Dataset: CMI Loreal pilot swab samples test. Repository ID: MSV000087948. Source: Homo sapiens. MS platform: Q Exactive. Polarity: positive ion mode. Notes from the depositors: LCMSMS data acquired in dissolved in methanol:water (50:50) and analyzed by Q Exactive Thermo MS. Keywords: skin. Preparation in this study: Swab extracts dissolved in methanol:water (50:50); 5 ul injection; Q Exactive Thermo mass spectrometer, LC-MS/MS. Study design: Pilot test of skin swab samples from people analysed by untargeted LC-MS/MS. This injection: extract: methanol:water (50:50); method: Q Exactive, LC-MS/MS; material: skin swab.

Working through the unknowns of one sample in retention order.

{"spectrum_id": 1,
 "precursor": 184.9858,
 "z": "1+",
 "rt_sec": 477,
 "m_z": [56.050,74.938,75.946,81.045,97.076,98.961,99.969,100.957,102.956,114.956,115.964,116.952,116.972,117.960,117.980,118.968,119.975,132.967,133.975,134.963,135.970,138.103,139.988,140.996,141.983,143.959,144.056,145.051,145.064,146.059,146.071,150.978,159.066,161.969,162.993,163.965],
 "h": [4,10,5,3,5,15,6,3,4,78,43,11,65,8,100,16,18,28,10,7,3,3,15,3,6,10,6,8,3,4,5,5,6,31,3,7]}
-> Reads as inorganic or metal-containing ion. This scan alone may not settle the call. (p = 0.78)

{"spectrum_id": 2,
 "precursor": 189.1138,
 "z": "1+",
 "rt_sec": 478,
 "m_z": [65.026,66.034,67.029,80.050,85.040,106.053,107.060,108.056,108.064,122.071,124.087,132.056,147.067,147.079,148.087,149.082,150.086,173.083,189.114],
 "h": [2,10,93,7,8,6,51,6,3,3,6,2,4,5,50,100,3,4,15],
 "assignment": ["","C4H4N+","C3H3N2+","C5H6N+","","","C6H7N2+ (C4H6N2 lost)","C5H6N3+ (C5H7N lost)","","","C6H10N3+ (C4H3N lost)","","C7H7N4+ (C3H6 lost)","","C8H10N3+ (C2H3N lost)","C7H9N4+ (C3H4 lost)","","C9H9N4+ (CH4 lost)","C10H13N4+ precursor"]}
-> Ion formula probably C10H13N4+. The call may need more than this one scan. (p = 0.77)

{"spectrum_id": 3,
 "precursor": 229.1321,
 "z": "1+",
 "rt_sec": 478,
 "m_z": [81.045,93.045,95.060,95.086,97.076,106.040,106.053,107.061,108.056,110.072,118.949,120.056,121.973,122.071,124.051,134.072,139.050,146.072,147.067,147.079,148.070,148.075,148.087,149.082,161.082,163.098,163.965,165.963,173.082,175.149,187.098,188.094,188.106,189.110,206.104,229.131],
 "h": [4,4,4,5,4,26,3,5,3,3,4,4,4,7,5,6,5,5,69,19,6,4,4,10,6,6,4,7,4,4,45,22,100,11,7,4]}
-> By mass alone: 163.098 C8H11N4+, 161.082 C8H9N4+, 95.086 C7H11+.

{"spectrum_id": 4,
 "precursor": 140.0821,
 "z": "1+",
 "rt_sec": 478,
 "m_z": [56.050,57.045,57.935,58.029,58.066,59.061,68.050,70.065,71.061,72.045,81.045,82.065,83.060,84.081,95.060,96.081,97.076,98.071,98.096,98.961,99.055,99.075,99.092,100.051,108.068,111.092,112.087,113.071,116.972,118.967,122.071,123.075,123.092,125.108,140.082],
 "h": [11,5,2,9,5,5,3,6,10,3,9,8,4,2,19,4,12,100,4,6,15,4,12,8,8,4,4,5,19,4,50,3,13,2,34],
 "assignment": ["C3H6N+ (C3H4N2O lost)","C2H5N2+ (C4H5NO lost)","","C2H4NO+ (C4H6N2 lost)","C3H8N+ (C3H2N2O lost)","C2H7N2+ (C4H3NO lost)","","C4H8N+ (C2H2N2O lost)","C3H7N2+ (C3H3NO lost)","","C4H5N2+ (C2H5NO lost)","C5H8N+ (CH2N2O lost)","","","C5H7N2+ (CH3NO lost)","","C5H9N2+ (HNCO lost)","C4H8N3+ (C2H2O lost)","","","C4H7N2O+ (C2H3N lost)","","","C3H6N3O+ (C3H4 lost)","","","","C5H9N2O+ (HCN lost)","","","C6H8N3+ (H2O lost)","","","","C6H10N3O+ precursor"]}
-> C6H10N3O+; most likely C6H9N3O as [M+H]+. No structure assigned. (p = 0.85)

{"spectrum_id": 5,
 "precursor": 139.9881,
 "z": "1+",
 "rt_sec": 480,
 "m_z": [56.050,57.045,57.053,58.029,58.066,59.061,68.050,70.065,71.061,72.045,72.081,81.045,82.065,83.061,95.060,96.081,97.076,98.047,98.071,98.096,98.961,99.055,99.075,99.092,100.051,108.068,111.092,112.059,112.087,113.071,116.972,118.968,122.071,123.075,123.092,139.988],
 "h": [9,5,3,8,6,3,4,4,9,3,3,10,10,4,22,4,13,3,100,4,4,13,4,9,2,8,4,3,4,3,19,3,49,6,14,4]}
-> No confident match or formula.

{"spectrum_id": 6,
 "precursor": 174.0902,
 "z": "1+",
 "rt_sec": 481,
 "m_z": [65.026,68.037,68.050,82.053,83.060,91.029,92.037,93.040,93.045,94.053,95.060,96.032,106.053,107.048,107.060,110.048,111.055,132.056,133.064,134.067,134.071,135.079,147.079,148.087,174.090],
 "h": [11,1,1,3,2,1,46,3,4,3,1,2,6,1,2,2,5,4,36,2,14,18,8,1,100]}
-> Losses from the precursor: HCN to 147.079. By mass alone: 134.071 C7H8N3+, 132.056 C7H6N3+.

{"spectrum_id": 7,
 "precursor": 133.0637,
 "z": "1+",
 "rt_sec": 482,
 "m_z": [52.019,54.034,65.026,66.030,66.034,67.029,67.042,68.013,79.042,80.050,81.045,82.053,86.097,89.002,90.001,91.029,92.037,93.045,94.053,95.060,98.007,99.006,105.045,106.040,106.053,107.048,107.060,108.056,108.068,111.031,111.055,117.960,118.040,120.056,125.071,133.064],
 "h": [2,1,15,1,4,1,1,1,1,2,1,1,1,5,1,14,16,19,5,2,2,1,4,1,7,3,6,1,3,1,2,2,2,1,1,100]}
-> Losses from the precursor: HCN to 106.053. By mass alone: 118.040 C6H4N3+, 105.045 C6H5N2+, 93.045 C5H5N2+, 91.029 C5H3N2+, 66.034 C4H4N+.

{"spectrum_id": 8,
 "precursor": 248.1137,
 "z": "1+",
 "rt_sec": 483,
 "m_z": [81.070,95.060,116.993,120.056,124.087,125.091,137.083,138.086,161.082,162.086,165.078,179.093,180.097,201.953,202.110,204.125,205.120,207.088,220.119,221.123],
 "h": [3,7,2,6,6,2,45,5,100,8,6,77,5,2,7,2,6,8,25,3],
 "assignment": ["","C5H7N2+","","C6H6N3+","C6H10N3+","","C6H9N4+","","C8H9N4+ (C3H5NO2 lost)","","C7H9N4O+ (C4H5NO lost)","C8H11N4O+ (C3H3NO lost)","","","C10H12N5+ (CH2O2 lost)","","","C9H11N4O2+ (C2H3N lost)","C10H14N5O+ (CO lost)",""]}
-> Ion formula probably C11H14N5O2+. (p = 0.61)

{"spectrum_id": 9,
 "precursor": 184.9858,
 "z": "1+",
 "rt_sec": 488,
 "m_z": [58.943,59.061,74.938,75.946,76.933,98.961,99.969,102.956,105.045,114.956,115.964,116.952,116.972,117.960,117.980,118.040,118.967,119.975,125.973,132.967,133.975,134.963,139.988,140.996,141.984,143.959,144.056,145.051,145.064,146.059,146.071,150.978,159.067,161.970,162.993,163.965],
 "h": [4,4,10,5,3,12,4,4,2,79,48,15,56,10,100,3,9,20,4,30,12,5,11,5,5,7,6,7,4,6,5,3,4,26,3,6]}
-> Reads as inorganic or metal-containing ion. (p = 0.80)

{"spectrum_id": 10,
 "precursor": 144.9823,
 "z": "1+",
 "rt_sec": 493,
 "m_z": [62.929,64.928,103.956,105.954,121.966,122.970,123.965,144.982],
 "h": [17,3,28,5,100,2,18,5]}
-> Reads as inorganic or metal-containing ion. (p = 0.80)

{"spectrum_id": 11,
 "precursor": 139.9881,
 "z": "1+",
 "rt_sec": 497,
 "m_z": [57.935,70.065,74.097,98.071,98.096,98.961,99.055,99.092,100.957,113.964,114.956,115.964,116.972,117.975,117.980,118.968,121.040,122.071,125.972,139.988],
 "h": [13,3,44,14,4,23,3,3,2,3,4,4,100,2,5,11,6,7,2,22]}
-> Reads as inorganic or metal-containing ion. (p = 0.80)

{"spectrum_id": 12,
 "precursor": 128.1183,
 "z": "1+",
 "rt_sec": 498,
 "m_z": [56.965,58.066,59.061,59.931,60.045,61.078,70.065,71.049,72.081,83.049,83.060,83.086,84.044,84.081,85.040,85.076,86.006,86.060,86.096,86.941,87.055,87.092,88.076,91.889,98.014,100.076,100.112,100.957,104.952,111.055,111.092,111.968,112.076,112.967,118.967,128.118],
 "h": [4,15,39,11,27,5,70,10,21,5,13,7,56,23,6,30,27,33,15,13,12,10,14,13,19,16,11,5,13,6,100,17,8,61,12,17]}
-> C6H14N3+; most likely C6H13N3 as [M+H]+. No structure assigned.

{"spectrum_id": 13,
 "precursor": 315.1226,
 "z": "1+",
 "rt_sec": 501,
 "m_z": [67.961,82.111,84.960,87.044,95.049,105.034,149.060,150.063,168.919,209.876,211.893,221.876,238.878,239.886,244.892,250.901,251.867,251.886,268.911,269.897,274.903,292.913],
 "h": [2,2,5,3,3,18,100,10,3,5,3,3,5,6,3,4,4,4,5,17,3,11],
 "assignment": ["","","","","","C7H5O+ benzoyl","C9H9O2+ (*CCOC(=O)c1ccccc1)","","","","","","","","","","","","","","",""]}
-> [M+H]+ of C18H18O5, probably Diethylene glycol dibenzoate, O=C(OCCOCCOC(=O)c1ccccc1)c1ccccc1. (p = 0.81).
Structure candidates for C18H18O5 [M+H]+, most likely first: Diethylene glycol dibenzoate, O=C(OCCOCCOC(=O)c1ccccc1)c1ccccc1 0.81 | other 0.19

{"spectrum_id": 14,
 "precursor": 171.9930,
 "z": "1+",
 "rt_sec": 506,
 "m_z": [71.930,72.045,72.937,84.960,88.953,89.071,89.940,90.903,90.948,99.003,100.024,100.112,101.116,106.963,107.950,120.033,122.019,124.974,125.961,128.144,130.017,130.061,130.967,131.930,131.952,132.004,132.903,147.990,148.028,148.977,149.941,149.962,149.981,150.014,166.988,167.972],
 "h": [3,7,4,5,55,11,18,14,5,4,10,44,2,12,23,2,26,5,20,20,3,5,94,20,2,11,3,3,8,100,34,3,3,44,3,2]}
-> Reads as inorganic or metal-containing ion. (p = 0.80)

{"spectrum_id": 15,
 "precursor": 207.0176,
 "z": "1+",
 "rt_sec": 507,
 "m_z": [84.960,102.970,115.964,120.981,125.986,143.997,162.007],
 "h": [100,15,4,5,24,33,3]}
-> Reads as inorganic or metal-containing ion. (p = 0.80)

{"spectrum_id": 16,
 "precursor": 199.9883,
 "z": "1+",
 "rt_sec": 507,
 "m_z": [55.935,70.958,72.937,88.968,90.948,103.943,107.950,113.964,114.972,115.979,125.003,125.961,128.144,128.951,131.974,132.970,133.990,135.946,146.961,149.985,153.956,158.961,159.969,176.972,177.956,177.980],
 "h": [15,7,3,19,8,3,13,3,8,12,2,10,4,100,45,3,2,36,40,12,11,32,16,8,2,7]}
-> Reads as inorganic or metal-containing ion. (p = 0.80)
